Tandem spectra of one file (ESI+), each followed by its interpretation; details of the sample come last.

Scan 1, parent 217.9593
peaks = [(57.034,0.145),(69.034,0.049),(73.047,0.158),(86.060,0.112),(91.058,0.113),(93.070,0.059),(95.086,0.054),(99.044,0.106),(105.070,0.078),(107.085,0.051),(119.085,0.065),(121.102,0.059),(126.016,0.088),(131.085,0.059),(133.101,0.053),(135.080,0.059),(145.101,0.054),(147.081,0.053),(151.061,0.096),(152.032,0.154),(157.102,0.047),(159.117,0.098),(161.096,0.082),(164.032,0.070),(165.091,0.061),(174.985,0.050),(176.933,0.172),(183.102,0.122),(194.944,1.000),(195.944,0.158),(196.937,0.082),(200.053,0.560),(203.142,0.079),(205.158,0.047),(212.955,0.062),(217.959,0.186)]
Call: Likely inorganic or metal-containing ion. A better scan would help confirm this. Eluted at 86 s.

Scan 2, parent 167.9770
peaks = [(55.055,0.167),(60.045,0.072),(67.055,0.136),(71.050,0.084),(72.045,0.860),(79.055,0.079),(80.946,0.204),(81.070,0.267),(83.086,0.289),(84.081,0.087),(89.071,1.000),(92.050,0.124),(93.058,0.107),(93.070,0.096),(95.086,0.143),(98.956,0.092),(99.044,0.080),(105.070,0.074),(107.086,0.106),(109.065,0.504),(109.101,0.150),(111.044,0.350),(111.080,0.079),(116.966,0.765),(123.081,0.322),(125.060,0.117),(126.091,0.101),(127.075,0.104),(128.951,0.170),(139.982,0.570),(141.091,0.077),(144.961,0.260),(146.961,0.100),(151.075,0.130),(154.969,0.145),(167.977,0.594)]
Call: Losses from the precursor: CO to 139.982. Eluted at 87 s.

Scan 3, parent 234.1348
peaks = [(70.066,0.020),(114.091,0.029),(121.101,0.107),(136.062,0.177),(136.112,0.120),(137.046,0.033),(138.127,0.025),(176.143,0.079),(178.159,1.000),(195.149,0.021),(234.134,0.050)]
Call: Best ion formula, uncertain: C11H16N5O+. A better scan would help confirm this. Some main peaks are unassigned, so the spectrum may be mixed. Eluted at 88 s.

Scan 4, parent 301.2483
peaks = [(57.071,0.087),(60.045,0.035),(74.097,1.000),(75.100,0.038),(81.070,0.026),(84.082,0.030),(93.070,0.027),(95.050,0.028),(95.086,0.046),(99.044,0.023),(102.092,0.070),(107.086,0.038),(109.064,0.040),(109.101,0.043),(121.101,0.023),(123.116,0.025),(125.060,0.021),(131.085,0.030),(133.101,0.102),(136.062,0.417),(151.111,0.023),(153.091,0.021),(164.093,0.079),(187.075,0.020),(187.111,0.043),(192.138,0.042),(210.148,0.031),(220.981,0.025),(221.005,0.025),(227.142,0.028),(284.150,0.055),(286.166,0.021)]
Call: By mass alone: 74.097 C4H12N+. Eluted at 92 s.

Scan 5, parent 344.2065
peaks = [(57.071,0.072,"C4H9+"),(71.050,0.026),(74.097,1.000),(75.100,0.057),(93.070,0.046,"C7H9+"),(95.050,0.028),(99.044,0.069,"C5H7O2+"),(109.065,0.041,"C7H9O+"),(123.080,0.021),(133.101,0.030),(135.080,0.041,"C9H11O+"),(136.062,0.282),(137.060,0.633,"C8H9O2+"),(138.063,0.072),(150.077,0.024),(152.070,0.033),(157.101,0.021),(161.059,0.041,"C10H9O2+"),(164.092,0.086,"C6H14NO4+"),(166.086,0.059,"C9H12NO2+"),(169.123,0.029),(203.107,0.025),(219.872,0.081),(225.091,0.030),(253.087,0.089),(285.109,0.030),(303.329,0.029)]
Call: Best ion formula, uncertain: C17H30NO6+. Eluted at 93 s.

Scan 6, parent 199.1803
peaks = [(55.935,0.057),(57.034,0.220,"C3H5O+"),(69.034,0.072,"C4H5O+"),(69.070,0.068,"C5H9+"),(72.045,0.069,"C3H6NO+"),(74.097,1.000,"C4H12N+"),(81.070,0.058,"C6H9+"),(83.049,0.051,"C5H7O+"),(83.086,0.087,"C6H11+"),(85.065,0.111,"C5H9O+"),(93.070,0.191,"C7H9+"),(95.050,0.095,"C6H7O+"),(95.086,0.062,"C7H11+"),(97.065,0.062,"C6H9O+"),(100.076,0.301,"C5H10NO+ (loss of C6H13N)"),(107.085,0.061,"C8H11+ (loss of C3H12N2O)"),(111.081,0.211,"C7H11O+ (loss of C4H12N2)"),(123.044,0.045),(126.016,0.078),(128.951,0.118),(135.080,0.154),(135.945,0.049),(139.075,0.149),(141.055,0.073),(146.961,0.065),(152.032,0.120),(153.091,0.047),(155.974,0.054),(163.075,0.071),(164.031,0.047),(172.097,0.050),(177.956,0.051),(181.085,0.047),(184.133,0.046),(194.943,0.119),(199.181,0.183,"C11H23N2O+ (precursor)")]
Call: Best ion formula, uncertain: C11H23N2O+. Eluted at 95 s.
Candidates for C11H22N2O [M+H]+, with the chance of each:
  3-cyclohexyl-1,1-diethylurea, CCN(CC)C(=O)NC1CCCCC1, p=0.10
  not listed, p=0.90

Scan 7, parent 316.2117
peaks = [(57.071,0.086,"C4H9+"),(60.045,0.022),(62.061,0.072,"C2H8NO+"),(74.097,0.736,"C4H12N+"),(75.100,0.046),(81.070,0.101,"C6H9+"),(84.081,0.048,"C5H10N+"),(93.070,0.029),(95.086,0.037),(99.044,0.021),(102.092,1.000,"C5H12NO+"),(103.095,0.053),(115.039,0.052,"C5H7O3+"),(121.101,0.030),(123.117,0.227),(124.120,0.023),(128.107,0.029),(136.062,0.293),(149.096,0.026),(150.078,0.028),(153.091,0.037),(164.093,0.047,"C6H14NO4+"),(173.095,0.021),(184.169,0.021),(199.111,0.034),(235.180,0.020),(241.159,0.076),(316.212,0.152,"C16H30NO5+ (precursor)")]
Call: Ion formula C16H30NO5+; adduct and structure open. A better scan would help confirm this. Eluted at 98 s.

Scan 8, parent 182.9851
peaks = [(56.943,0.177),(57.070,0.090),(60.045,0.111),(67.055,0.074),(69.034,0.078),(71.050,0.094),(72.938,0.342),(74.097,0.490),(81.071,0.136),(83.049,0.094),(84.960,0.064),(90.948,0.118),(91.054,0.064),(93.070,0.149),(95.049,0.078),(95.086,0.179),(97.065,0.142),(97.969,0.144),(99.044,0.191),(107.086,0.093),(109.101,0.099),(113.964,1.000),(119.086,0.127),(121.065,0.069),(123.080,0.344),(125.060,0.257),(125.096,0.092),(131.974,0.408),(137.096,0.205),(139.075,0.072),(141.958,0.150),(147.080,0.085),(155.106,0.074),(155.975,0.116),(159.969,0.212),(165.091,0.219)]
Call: Likely inorganic or metal-containing ion. A better scan would help confirm this. Eluted at 100 s.

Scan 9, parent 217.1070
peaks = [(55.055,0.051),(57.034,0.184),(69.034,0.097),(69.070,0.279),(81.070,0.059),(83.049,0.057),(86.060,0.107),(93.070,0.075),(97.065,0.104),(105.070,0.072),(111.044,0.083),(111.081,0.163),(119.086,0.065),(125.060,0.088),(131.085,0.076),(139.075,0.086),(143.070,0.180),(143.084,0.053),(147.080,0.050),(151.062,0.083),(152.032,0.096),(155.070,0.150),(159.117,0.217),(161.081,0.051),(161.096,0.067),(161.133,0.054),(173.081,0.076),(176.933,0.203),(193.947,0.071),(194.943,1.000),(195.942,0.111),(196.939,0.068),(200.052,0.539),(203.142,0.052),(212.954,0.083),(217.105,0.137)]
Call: Ion formula C10H17O5+; adduct and structure open. A better scan would help confirm this. Some main peaks are unassigned, so the spectrum may be mixed. Eluted at 103 s.

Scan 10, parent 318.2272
peaks = [(57.070,0.096,"C4H9+"),(67.054,0.037),(70.066,0.089,"C4H8N+"),(74.097,1.000,"C4H12N+"),(81.070,0.092,"C6H9+"),(83.049,0.052,"C5H7O+"),(85.065,0.060,"C5H9O+"),(93.071,0.052,"C7H9+"),(95.086,0.072,"C7H11+"),(99.044,0.041,"C5H7O2+"),(107.085,0.056,"C8H11+"),(109.101,0.055,"C8H13+"),(119.086,0.054,"C9H11+"),(121.065,0.038),(121.101,0.036),(127.124,0.038),(131.086,0.038),(133.101,0.043),(136.062,0.707),(137.065,0.038),(145.101,0.038),(150.077,0.098,"C5H12NO4+"),(159.117,0.045),(164.093,0.180,"C6H14NO4+"),(173.096,0.063,"C12H13O+"),(180.139,0.043),(183.117,0.045),(185.132,0.072,"C14H17+"),(191.180,0.048,"C14H23+"),(197.131,0.037),(199.111,0.071),(241.158,0.126),(242.163,0.051),(259.168,0.038),(260.199,0.048),(262.216,0.047)]
Call: Best ion formula, uncertain: C16H32NO5+. A better scan would help confirm this. Eluted at 103 s.

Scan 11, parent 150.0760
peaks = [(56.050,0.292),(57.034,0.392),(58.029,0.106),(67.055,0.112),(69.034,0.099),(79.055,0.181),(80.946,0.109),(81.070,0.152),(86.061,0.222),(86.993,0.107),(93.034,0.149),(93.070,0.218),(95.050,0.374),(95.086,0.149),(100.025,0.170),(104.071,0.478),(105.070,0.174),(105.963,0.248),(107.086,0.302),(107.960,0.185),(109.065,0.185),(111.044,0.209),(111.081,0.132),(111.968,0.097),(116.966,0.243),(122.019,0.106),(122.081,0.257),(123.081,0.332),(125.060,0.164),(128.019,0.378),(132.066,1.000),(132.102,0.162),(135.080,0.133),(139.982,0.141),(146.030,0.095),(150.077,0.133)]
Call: C5H12NO4+; most likely C5H11NO4 as [M+H]+. No structure assigned. Some main peaks are unassigned, so the spectrum may be mixed. Eluted at 104 s.

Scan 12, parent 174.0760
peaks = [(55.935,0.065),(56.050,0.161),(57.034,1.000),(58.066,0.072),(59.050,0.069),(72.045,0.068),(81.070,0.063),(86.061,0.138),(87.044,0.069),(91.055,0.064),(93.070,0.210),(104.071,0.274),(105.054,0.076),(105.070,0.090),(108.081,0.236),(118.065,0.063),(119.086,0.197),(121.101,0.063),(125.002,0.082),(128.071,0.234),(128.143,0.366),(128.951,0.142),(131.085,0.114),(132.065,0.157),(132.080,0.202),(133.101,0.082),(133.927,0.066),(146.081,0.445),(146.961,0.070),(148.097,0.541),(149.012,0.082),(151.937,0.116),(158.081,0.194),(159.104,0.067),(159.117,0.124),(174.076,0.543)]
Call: Ion formula C7H12NO4+; adduct and structure open. Eluted at 105 s.

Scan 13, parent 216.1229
peaks = [(55.019,0.061,"C3H3O+"),(57.034,0.157,"C3H5O+"),(69.070,0.094,"C5H9+"),(83.050,0.060,"C5H7O+"),(86.061,0.076),(87.044,0.055,"C4H7O2+"),(93.070,0.067,"C7H9+"),(95.049,0.172,"C6H7O+"),(99.044,0.062,"C5H7O2+"),(105.070,0.070,"C8H9+"),(107.086,0.060,"C8H11+"),(111.044,0.127,"C6H7O2+"),(111.081,0.293,"C7H11O+"),(119.086,0.064,"C9H11+ (loss of CH7NO4)"),(126.016,0.068),(131.086,0.071),(135.080,0.127,"C9H11O+ (loss of CH7NO3)"),(139.075,0.187,"C8H11O2+ (loss of C2H7NO2)"),(151.061,0.069),(152.032,0.068),(153.091,0.061,"C9H13O2+ (loss of CH5NO2)"),(155.070,0.162,"C8H11O3+ (loss of C2H7NO)"),(159.117,0.170),(163.075,0.125,"C10H11O2+ (loss of 2 H2O + NH3)"),(173.080,0.106,"C8H13O4+ (loss of C2H5N)"),(176.932,0.179),(181.086,0.581,"C10H13O3+ (loss of H2O + NH3)"),(192.948,0.094),(193.948,0.090),(194.943,1.000),(195.943,0.128),(199.096,0.076,"C10H15O4+ (loss of NH3)"),(200.053,0.475),(201.055,0.056),(212.954,0.074),(216.123,0.074,"C10H18NO4+ (precursor)")]
Call: C10H18NO4+; most likely C10H14O4 as [M+NH4]+. No structure assigned. Eluted at 105 s.

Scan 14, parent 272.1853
peaks = [(57.070,0.048,"C4H9+"),(58.066,1.000,"C3H8N+"),(59.069,0.035),(60.045,0.056,"C2H6NO+"),(67.055,0.023),(69.070,0.034),(74.097,0.316,"C4H12N+"),(81.070,0.122,"C6H9+"),(84.081,0.084,"C5H10N+"),(93.070,0.024),(95.049,0.022),(95.086,0.039),(105.070,0.025),(107.086,0.024),(109.101,0.031),(111.080,0.032),(115.039,0.055,"C5H7O3+"),(119.085,0.022),(123.117,0.195),(124.120,0.025),(133.065,0.024),(136.062,0.193),(137.096,0.028),(140.144,0.054,"C9H18N+"),(164.093,0.037),(227.142,0.025),(272.185,0.283,"C14H26NO4+ (precursor)")]
Call: C14H26NO4+; most likely C14H25NO4 as [M+H]+. No structure assigned. Eluted at 106 s.
Candidates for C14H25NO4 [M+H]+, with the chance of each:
  CC1(C)CC(OC(=O)CCCC(=O)O)CC(C)(C)N1, p=0.41
  COC(=O)CCC(=O)OC1CC(C)(C)NC(C)(C)C1, p=0.19
  CC(CC(=O)OC1CC(C)(C)NC(C)(C)C1)C(=O)O, p=0.04
  not listed, p=0.36

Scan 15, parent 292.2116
peaks = [(57.071,0.097,"C4H9+"),(58.066,0.130,"C3H8N+"),(60.045,0.083,"C2H6NO+"),(70.066,0.059,"C4H8N+"),(74.097,1.000,"C4H12N+"),(75.100,0.051),(81.070,0.045,"C6H9+"),(85.065,0.052,"C5H9O+"),(93.070,0.068,"C7H9+"),(95.086,0.078,"C7H11+"),(99.044,0.070,"C5H7O2+"),(100.076,0.057,"C5H10NO+"),(102.092,0.046,"C5H12NO+"),(105.070,0.072,"C8H9+"),(107.085,0.056,"C8H11+"),(108.081,0.044,"C7H10N+"),(109.065,0.045,"C7H9O+"),(110.097,0.154,"C7H12N+"),(119.086,0.058,"C9H11+"),(121.102,0.049),(123.117,0.047),(133.101,0.061),(136.061,0.082),(145.101,0.051),(157.101,0.103),(159.117,0.112),(162.127,0.078,"C11H16N+"),(173.132,0.046),(175.112,0.089,"C12H15O+"),(194.154,0.101,"C12H20NO+ (loss of C2H10O4)"),(196.170,0.232,"C12H22NO+ (loss of C2H8O4)"),(199.147,0.048),(215.143,0.059),(217.158,0.048),(234.185,0.146),(236.200,0.115)]
Call: Best ion formula, uncertain: C14H30NO5+. Eluted at 110 s.

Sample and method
Source given for the study: environmental samples
Mass spectrometer: Q Exactive HF
Study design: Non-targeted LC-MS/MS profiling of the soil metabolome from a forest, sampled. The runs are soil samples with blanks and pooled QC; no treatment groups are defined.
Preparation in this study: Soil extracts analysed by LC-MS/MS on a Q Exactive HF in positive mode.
Sample metadata: setting: forest; material: forest soil; method: positive mode LC-MS/MS, Q Exactive HF
Title: Tuebingen Forest Soil Meta-Metabolome
